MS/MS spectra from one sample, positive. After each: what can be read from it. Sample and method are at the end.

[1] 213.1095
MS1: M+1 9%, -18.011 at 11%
strong (>30%): 213.1100 [precursor]
medium (5-30%): 81.0310 [C3H6NaO+ loss of C6H12O3] 183.0628 [C7H12NaO4+ loss of C2H6] 138.0653 91.0543 [C7H7+ loss of C2H11NaO4] 107.0855 [C8H11+ loss of CH7NaO4] 83.0103 [C2H4NaO2+ loss of C7H14O2] 84.9596 140.0446 79.0543 [C6H7+ loss of C3H11NaO4] 93.0700 [C7H9+ loss of C2H9NaO4] 88.0754 81.0699 [C6H9+ loss of C3H9NaO4] 67.0541 [C5H7+ loss of C4H11NaO4] 111.0444 [C6H7O2+ loss of C3H11NaO2] 69.0698 [C5H9+ loss of C4H9NaO4] 95.0486 [C6H7O+ loss of C3H11NaO3] 149.0971
Annotation: Ion formula probably C9H18NaO4+. Confidence 0.54. It comes off at 5.3 min. Energy setting: 60.

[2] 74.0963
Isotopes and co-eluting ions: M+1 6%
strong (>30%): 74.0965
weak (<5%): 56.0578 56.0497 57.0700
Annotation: Composition C4H12N+; not identified further. May be an in-source fragment. It comes off at 5.3 min. Energy setting: 60.

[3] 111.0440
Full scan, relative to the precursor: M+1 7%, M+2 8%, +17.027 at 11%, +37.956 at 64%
strong (>30%): 111.0442 [precursor] 55.0545 [C4H7+ loss of C2O2]
medium (5-30%): 83.0492 [C5H7O+ loss of CO] 95.0129 [C5H3O2+ loss of CH4] 69.0700 93.0700 96.0208 [C5H4O2+•] 68.0259 97.0077 69.0335 [C4H5O+ loss of C2H2O] 55.0181 [C3H3O+ loss of C3H4O] 65.0386 [C5H5+ loss of CH2O2] 78.9943 95.0491
weak (<5%): 91.0543 70.0287 68.0495 81.0334 [C5H5O+ loss of CH2O]
Annotation: C6H7O2+; most likely C6H6O2 as [M+H]+. No structure assigned. Confidence 0.85. It comes off at 5.3 min. Energy setting: 60.
Ranked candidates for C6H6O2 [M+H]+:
  2-Acetylfuran, CC(=O)c1ccco1 6%
  Hydroquinone, Oc1ccc(O)cc1 6%
  Resorcinol, Oc1cccc(O)c1 6%
  Catechol, Oc1ccccc1O 4%
  other 78%

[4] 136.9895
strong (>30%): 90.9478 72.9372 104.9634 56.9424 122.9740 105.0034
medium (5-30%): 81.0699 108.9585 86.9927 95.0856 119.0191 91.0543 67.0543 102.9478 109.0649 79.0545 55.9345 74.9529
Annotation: Likely inorganic or metal-containing ion. Confidence 0.80. The spectrum may be mixed. It comes off at 5.3 min. Energy setting: 60.

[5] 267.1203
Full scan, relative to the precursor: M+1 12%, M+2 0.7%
strong (>30%): 193.0838 [C9H14NaO3+ loss of C3H6O2] 267.1209 [precursor]
medium (5-30%): 98.9757 105.0339 [C7H5O+ loss of C5H15NaO4] 116.9861 56.9650 95.0493 [C6H7O+ loss of C6H13NaO4] 123.0808 [C8H11O+ loss of C4H9NaO4] 79.0543 [C6H7+ loss of C6H13NaO5] 239.0450 67.0543 [C5H7+] 119.0859 [C9H11+ loss of C3H9NaO5]
weak (<5%): 81.0699 [C6H9+ loss of C6H11NaO5] 125.0214 [C4H6NaO3+ loss of C8H14O2] 91.0544 [C7H7+ loss of C5H13NaO5] 179.0683 105.0702 85.0284
Annotation: C12H20NaO5+; most likely C12H20O5 as [M+Na]+. No structure assigned. Confidence 0.85. It comes off at 5.3 min. Energy setting: 60.

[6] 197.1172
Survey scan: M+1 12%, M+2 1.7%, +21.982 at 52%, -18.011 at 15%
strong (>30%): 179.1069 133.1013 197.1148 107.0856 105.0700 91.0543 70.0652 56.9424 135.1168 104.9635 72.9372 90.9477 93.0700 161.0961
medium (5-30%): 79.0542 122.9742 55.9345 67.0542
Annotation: Losses from the precursor: H2O to 179.1069, 2 H2O to 161.0961, CH2O2 + H2O to 133.1013. Low-mass fragments fit 135.1168 C10H15+, 133.1013 C10H13+, 107.0856 C8H11+, 105.0700 C8H9+, 93.0700 C7H9+, 91.0543 C7H7+, 79.0542 C6H7+, 67.0542 C5H7+. It comes off at 5.3 min. Energy setting: 60.

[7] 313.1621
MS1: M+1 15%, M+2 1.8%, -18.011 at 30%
strong (>30%): 181.0837 [C8H14NaO3+ loss of C6H12O3] 123.0418 [C5H8NaO2+ loss of C9H18O4]
medium (5-30%): 183.0630 [C7H12NaO4+ loss of C7H14O2] 313.1630 [precursor] 138.0652 95.0466 [C4H8NaO+] 80.0232
weak (<5%): 195.0991 [C9H16NaO3+ loss of C5H10O3] 255.1210 237.1110 137.0577 58.0653 165.0527 155.0684 81.0703 281.1378 121.0630
Annotation: C14H26NaO6+; most likely C14H26O6 as [M+Na]+. No structure assigned. Confidence 0.89. It comes off at 5.3 min. Energy setting: 60.

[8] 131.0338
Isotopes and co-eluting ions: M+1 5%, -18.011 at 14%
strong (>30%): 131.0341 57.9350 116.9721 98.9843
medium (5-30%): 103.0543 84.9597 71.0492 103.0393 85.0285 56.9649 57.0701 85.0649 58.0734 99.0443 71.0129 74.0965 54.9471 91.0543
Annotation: Ion formula probably C5H7O4+. Some main peaks are unassigned, so the spectrum may be mixed. It comes off at 5.3 min. Energy setting: 60.

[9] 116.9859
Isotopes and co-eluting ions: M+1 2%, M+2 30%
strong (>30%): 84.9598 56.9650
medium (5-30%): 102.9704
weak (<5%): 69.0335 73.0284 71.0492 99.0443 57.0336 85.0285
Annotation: Likely inorganic or metal-containing ion. Confidence 0.80. It comes off at 5.4 min. Energy setting: 60.

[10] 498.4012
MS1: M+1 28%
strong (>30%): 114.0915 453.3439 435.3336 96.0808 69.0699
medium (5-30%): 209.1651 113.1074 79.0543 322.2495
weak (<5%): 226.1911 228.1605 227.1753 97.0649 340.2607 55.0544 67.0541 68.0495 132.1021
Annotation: Formula candidates: C26H52N5O4+ 0.59. Top candidate: [M+H]+ of C26H51N5O4. Under C26H52N5O4+: peaks explained: 453.3439 C24H45N4O4+, 435.3336 C24H43N4O3+, 322.2495 C18H32N3O2+, 228.1605 C12H22NO3+, 227.1753 C12H23N2O2+, 226.1911 C12H24N3O+, 209.1651 C12H21N2O+, 114.0915 C6H12NO+, 113.1074 C6H13N2+, 96.0808 C6H10N+, 79.0543 C6H7+, 69.0699 C5H9+. Losses from the precursor: C2H7N to 453.3439. It comes off at 5.4 min. Energy setting: 60.

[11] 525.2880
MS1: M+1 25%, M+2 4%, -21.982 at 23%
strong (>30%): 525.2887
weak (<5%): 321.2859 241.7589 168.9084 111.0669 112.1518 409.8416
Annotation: Composition C22H46NaO12+; not identified further. This ion alone may not settle the call. It comes off at 5.4 min. Energy setting: 60.

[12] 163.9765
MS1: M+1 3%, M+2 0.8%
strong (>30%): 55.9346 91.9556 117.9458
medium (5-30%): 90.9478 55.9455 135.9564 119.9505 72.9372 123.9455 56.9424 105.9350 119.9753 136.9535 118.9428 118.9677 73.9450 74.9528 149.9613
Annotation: Likely inorganic or metal-containing ion. Confidence 0.80. It comes off at 5.4 min. Energy setting: 60.

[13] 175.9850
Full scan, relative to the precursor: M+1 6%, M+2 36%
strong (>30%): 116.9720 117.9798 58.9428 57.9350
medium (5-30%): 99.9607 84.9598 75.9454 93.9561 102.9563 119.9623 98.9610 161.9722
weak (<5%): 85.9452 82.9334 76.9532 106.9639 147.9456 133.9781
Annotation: Likely inorganic or metal-containing ion. Confidence 0.80. It comes off at 5.4 min. Energy setting: 60.

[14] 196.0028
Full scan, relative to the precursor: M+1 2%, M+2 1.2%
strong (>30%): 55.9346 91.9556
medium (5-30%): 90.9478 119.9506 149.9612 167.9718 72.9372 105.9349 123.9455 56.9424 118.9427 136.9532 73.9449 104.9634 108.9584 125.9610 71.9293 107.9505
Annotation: Likely inorganic or metal-containing ion. Confidence 0.80. It comes off at 5.4 min. Energy setting: 60.

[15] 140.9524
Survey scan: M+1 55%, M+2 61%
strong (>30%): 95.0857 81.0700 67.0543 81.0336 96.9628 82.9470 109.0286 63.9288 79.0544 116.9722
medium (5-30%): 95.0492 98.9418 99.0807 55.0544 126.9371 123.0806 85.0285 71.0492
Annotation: Losses from the precursor: C2H2O to 98.9418, CO2 to 96.9628. It comes off at 5.4 min. Energy setting: 60.

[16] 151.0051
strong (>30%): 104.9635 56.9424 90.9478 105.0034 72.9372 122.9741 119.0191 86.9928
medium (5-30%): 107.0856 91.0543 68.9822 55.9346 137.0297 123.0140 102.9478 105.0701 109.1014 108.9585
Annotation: Likely inorganic or metal-containing ion. Confidence 0.80. The spectrum may be mixed. It comes off at 5.4 min. Energy setting: 60.

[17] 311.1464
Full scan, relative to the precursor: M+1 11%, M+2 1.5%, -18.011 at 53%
strong (>30%): 311.1475 [precursor] 123.0419 [C5H8NaO2+ loss of C9H16O4] 181.0842 [C8H14NaO3+ loss of C6H10O3] 253.1415 [C12H22NaO4+ loss of C2H2O2] 121.0627 [C6H10NaO+ loss of C8H14O5]
medium (5-30%): 251.1256 [C12H20NaO4+ loss of C2H4O2] 237.1110 164.0811 67.0542 [C5H7+] 153.0916 [C9H13O2+ loss of C5H11NaO4] 179.0682 [C8H12NaO3+ loss of C6H12O3] 189.0071 81.0700 [C6H9+] 91.0548 [C7H7+] 105.0704 [C8H9+] 84.9600 233.0605 79.0543 [C6H7+]
Annotation: Ion formula probably C14H24NaO6+. This ion alone may not settle the call. Confidence 0.79. It comes off at 5.4 min. Energy setting: 60.

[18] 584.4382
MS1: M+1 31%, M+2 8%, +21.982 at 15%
strong (>30%): 114.0915 [C6H12NO+ from *C(=O)CCCCCN] 584.4390 [precursor] 96.0809 [C6H10N+]
medium (5-30%): 69.0699 [C5H9+] 79.0543 [C6H7+] 471.3550 [C24H47N4O5+ from *NCCCCCC(=O)NCCCCCC(=O)NCCCCCC(=O)NCCCCCC(=O)O] 113.1073 [C6H13N2+] 228.1598 [C12H22NO3+ from *CCCCCC(=O)NCCCCCC(=O)O] 566.4297 [C30H56N5O5+ loss of H2O] 209.1651 [C12H21N2O+] 227.1757 [C12H23N2O2+ from *C(=O)CCCCCNC(=O)CCCCCN] 358.2698 [C18H36N3O4+ from *NCCCCCC(=O)NCCCCCC(=O)NCCCCCC(=O)O]
weak (<5%): 97.0648 [C6H9O+] 322.2487 [C18H32N3O2+] 453.3460 340.2596 132.1021 55.0543
Annotation: Likely NCCCCCC(=O)NCCCCCC(=O)NCCCCCC(=O)NCCCCCC(=O)NCCCCCC(=O)O (C30H57N5O6, [M+H]+). Confidence 0.77. It comes off at 5.4 min. Energy setting: 60.
Ranked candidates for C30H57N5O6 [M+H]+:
  NCCCCCC(=O)NCCCCCC(=O)NCCCCCC(=O)NCCCCCC(=O)NCCCCCC(=O)O 77%
  other 23%

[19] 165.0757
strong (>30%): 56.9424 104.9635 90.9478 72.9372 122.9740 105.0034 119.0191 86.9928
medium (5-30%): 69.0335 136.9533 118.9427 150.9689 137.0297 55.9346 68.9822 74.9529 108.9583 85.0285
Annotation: C6H13O5+; most likely C6H12O5 as [M+H]+. No structure assigned. Some main peaks are unassigned, so the spectrum may be mixed. The spectrum may be mixed. It comes off at 5.4 min. Energy setting: 60.

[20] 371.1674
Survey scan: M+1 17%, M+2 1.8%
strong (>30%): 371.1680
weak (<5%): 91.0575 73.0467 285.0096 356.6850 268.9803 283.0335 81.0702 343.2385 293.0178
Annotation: Ion formula probably C16H28NaO8+. A better scan would help confirm this. It comes off at 5.5 min. Energy setting: 60.

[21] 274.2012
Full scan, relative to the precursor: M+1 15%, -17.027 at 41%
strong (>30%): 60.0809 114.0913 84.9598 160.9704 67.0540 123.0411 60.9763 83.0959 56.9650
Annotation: Ion formula probably C14H28NO4+. It comes off at 5.5 min. Energy setting: 60.

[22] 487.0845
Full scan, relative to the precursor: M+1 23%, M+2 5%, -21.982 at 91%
strong (>30%): 487.0854 [precursor] 185.0423 [C6H10NaO5+] 325.0322 [C15H10NaO7+ loss of C6H10O5] 324.0247 [C15H9NaO7+•]
weak (<5%): 61.0282 97.0285 73.0284 85.0284 333.0796
Annotation: Tentatively Hyperoside, O=c1c(OC2OC(CO)C(O)C(O)C2O)c(-c2ccc(O)c(O)c2)oc2cc(O)cc(O)c12 or a related isomer (C21H20O12, [M+Na]+). Likely class: Flavonoids. Confidence 0.65. It comes off at 5.5 min. Energy setting: 60.
Ranked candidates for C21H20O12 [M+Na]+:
  Hyperoside, O=c1c(OC2OC(CO)C(O)C(O)C2O)c(-c2ccc(O)c(O)c2)oc2cc(O)cc(O)c12 65%
  Isoquercitroside, O=c1c(OC2OC(C(O)CO)C(O)C2O)c(-c2ccc(O)c(O)c2)oc2cc(O)cc(O)c12 8%
  other 27%

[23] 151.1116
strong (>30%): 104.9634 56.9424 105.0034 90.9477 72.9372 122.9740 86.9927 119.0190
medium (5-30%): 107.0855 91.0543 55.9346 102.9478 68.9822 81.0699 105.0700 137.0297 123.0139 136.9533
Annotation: Composition C10H15O+; not identified further. Some main peaks are unassigned, so the spectrum may be mixed. The spectrum may be mixed. It comes off at 5.5 min. Energy setting: 60.

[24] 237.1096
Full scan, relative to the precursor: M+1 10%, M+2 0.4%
strong (>30%): 123.0417 [C5H8NaO2+ loss of C6H10O2] 237.1099 [precursor]
medium (5-30%): 165.0527 [C7H10NaO3+ loss of C4H8O]
weak (<5%): 81.0702 103.0542 131.0494 67.0542 79.0543 91.0579 123.0802 109.0656 84.9597 69.0699 56.9649 73.0471 55.0546 97.0650 179.1077
Annotation: C11H18NaO4+; most likely C11H18O4 as [M+Na]+. No structure assigned. Confidence 0.77. It comes off at 5.5 min. Energy setting: 60.

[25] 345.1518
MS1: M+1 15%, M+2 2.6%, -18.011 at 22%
strong (>30%): 123.0417 [C5H8NaO2+] 197.0788 [C8H14NaO4+ loss of C6H12O4] 137.0574 [C6H10NaO2+] 271.1146 [C11H20NaO6+ loss of C3H6O2]
medium (5-30%): 179.0686 [C8H12NaO3+ loss of C6H14O5] 345.1507 [precursor] 213.1095 [C9H18NaO4+ loss of C5H8O4] 165.0524 [C7H10NaO3+ loss of C7H16O5] 56.9650 83.0103 [C2H4NaO2+] 211.0933 [C9H16NaO4+ loss of C5H10O4] 297.1311 [C13H22NaO6+ loss of CH4O2]
weak (<5%): 139.0728 [C6H12NaO2+] 172.1526 183.0648 [C9H11O4+ loss of C5H15NaO4] 105.9521 80.0233 155.8257
Annotation: C14H26NaO8+; most likely C14H26O8 as [M+Na]+. No structure assigned. Confidence 0.73. It comes off at 5.5 min. Energy setting: 60.

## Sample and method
Organism or sample type: Cormus domestica
MS platform: Thermo Q Exactive Orbitrap
Time: T3 (ripening stage 3)
Extract: ethanol:water 4:1
Material: fruit
Method: positive mode, data-dependent top5 MS2
Run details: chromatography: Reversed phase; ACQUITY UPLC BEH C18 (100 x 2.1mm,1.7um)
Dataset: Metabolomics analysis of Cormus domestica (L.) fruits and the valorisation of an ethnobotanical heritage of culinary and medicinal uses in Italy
